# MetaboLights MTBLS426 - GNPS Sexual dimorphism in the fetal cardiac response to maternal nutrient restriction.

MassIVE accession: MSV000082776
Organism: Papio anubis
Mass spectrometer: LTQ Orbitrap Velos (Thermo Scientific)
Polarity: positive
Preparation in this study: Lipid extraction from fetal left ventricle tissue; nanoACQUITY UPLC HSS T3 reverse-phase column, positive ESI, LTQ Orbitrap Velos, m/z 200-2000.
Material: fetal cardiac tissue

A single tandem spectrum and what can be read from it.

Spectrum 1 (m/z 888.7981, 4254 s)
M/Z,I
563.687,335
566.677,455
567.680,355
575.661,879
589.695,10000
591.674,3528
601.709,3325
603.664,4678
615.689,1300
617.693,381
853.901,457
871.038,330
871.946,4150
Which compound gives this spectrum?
Composition C56H106NO6+; not identified further. A better scan would help confirm this.
